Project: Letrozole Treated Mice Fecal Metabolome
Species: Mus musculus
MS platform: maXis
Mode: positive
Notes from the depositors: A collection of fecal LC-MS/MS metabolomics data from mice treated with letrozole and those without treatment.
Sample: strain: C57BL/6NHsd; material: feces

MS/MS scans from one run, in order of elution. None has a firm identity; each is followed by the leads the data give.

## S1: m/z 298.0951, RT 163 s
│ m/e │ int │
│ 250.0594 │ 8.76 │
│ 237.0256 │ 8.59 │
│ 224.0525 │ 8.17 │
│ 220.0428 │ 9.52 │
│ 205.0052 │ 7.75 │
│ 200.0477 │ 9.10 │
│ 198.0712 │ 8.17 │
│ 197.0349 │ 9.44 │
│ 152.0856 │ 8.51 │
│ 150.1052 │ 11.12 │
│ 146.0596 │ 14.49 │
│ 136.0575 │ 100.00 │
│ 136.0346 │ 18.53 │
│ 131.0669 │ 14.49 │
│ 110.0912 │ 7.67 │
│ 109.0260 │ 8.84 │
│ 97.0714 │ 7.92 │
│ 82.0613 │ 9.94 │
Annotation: Not annotated.

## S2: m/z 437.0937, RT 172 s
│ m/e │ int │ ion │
│ 333.1404 │ 6.88 │  │
│ 318.1084 │ 6.70 │ C18H17NNaO3+ │
│ 300.0356 │ 11.10 │  │
│ 251.0572 │ 6.88 │  │
│ 236.0222 │ 8.87 │  │
│ 231.1068 │ 14.83 │  │
│ 231.0390 │ 8.25 │  │
│ 230.0392 │ 100.00 │ C10H9NNaO4+ │
│ 229.0935 │ 8.06 │  │
│ 227.1166 │ 6.57 │ C14H15N2O+ │
│ 227.0890 │ 9.61 │  │
│ 209.0609 │ 12.60 │  │
│ 208.0586 │ 29.66 │ C10H10NO4+ │
│ 169.0884 │ 9.43 │  │
│ 162.0537 │ 35.74 │ C9H8NO2+ │
│ 157.0901 │ 8.12 │  │
│ 123.0540 │ 10.42 │ C6H7N2O+ │
│ 105.0277 │ 11.54 │ C2H5N2O3+ │
Annotation: Tentative composition C20H18N2NaO8+. A better scan would help confirm this. Estimated probability 0.85.

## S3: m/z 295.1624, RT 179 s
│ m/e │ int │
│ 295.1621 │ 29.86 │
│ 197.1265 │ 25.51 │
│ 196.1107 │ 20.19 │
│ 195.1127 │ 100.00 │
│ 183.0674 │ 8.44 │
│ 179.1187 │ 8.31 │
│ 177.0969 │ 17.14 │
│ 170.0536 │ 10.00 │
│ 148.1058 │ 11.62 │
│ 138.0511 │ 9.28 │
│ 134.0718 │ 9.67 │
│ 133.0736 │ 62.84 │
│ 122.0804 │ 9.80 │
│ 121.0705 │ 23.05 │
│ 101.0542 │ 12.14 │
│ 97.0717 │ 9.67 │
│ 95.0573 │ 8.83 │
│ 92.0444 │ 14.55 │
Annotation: By mass alone: 148.1058 C5H14N3O2+, 122.0804 C4H12NO3+.

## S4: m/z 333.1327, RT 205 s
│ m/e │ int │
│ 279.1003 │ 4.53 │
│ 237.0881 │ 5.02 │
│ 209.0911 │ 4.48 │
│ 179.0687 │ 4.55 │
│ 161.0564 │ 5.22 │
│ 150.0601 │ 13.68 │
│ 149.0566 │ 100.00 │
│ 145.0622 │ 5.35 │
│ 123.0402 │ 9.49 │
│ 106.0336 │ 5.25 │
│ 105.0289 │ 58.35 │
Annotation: Tentative composition C18H21O6+. Another ion of the same compound would help confirm this. Much of the strong signal is not assigned to this ion.

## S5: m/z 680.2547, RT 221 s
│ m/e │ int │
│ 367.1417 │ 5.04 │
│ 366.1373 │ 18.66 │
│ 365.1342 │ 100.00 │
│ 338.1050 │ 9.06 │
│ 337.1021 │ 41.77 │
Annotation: Formula candidates: C32H42NO15+, score 0.26.

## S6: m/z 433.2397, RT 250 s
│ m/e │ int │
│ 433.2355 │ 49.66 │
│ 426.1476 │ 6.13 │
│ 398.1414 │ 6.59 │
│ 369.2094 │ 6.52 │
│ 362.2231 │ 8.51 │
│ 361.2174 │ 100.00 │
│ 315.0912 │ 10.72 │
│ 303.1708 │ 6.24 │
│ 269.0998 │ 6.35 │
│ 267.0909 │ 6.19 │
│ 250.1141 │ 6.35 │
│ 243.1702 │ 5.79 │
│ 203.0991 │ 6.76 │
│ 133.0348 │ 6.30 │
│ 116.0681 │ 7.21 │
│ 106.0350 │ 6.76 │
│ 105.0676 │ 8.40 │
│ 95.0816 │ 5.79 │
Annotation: No confident match or formula.

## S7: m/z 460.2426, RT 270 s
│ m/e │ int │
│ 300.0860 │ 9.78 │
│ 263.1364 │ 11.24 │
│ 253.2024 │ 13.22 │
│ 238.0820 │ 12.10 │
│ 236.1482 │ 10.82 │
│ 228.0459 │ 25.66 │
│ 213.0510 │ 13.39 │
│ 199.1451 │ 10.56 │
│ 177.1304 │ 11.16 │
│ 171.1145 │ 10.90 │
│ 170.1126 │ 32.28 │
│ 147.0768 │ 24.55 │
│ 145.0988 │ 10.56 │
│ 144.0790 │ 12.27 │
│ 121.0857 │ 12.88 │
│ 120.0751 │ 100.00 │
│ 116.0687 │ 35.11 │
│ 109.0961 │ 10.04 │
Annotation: By mass alone: 144.0790 C10H10N+, 116.0687 C5H10NO2+.

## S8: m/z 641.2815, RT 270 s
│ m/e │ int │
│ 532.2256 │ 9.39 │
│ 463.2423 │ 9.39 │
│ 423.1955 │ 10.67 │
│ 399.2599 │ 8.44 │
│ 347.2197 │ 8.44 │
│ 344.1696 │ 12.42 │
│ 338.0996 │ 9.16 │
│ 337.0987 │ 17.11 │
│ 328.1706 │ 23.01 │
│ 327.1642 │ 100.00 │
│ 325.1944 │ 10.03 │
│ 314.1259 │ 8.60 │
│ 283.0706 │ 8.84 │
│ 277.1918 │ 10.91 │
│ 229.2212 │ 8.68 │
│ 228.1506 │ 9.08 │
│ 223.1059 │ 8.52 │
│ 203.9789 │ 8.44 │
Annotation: No confident match or formula.

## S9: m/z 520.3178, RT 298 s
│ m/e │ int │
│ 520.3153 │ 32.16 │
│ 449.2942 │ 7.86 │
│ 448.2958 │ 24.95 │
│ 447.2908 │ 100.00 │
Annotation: Tentative composition C24H48NaO10+. What was isolated is the M+1 isotope of that ion. Estimated probability 0.51.

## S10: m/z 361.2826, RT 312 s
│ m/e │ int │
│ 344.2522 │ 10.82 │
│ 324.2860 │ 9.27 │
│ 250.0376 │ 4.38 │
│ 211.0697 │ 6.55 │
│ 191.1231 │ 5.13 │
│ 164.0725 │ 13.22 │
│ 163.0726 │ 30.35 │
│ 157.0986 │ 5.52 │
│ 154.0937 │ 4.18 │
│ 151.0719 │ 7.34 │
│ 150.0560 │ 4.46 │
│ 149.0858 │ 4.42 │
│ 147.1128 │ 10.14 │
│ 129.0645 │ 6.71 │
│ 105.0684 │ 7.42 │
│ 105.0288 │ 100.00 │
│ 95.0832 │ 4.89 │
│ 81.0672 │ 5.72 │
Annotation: Mass differences fit NH3 to 344.2522. By mass alone: 105.0684 C8H9+.

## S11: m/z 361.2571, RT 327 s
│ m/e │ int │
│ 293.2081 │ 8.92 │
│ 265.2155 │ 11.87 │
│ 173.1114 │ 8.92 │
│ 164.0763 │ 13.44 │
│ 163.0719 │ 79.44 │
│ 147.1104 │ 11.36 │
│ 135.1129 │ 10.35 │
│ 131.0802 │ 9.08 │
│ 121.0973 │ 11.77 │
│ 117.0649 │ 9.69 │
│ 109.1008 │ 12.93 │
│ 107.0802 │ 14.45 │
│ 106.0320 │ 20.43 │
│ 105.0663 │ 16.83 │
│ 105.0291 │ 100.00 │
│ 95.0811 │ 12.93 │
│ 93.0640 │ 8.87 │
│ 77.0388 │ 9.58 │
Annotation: By mass alone: 147.1104 C6H15N2O2+, 109.1008 C8H13+, 107.0802 C3H11N2O2+, 77.0388 C6H5+.

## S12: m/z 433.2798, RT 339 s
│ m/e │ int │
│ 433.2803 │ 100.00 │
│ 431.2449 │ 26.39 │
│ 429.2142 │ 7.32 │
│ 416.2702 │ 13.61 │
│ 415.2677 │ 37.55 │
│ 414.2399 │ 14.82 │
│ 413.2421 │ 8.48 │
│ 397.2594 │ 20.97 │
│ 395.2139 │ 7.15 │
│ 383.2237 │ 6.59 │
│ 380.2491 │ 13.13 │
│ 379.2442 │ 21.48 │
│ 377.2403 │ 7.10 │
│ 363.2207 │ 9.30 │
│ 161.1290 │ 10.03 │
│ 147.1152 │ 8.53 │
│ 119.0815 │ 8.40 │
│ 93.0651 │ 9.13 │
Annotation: Mass differences fit H2O to 415.2677, 3 H2O to 379.2442. By mass alone: 147.1152 C11H15+.

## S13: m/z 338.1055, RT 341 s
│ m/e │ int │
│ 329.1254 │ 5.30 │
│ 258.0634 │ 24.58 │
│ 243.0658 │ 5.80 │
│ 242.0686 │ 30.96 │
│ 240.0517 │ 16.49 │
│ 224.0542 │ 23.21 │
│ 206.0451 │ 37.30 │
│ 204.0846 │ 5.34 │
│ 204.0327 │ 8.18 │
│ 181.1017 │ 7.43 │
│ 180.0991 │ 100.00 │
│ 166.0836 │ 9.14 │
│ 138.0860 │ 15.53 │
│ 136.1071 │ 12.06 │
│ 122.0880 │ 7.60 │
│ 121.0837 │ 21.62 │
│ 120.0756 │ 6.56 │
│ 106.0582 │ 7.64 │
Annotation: By mass alone: 121.0837 C5H13O3+.

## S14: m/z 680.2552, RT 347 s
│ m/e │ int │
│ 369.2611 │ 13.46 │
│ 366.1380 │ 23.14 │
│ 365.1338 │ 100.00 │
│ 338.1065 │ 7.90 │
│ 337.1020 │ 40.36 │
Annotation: Formula candidates: C32H42NO15+, score 0.19.

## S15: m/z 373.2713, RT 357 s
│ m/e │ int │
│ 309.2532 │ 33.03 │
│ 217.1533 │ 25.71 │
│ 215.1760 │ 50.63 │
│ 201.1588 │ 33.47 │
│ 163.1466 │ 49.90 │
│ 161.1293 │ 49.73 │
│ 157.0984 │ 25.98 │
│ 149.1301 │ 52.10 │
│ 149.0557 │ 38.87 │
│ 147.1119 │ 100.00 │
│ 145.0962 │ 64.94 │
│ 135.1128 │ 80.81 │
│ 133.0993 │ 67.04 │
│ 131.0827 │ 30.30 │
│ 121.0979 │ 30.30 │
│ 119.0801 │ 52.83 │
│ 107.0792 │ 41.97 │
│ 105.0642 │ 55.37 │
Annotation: The ion is C24H37O3+. May be an in-source fragment. Much of the strong signal is not assigned to this ion.
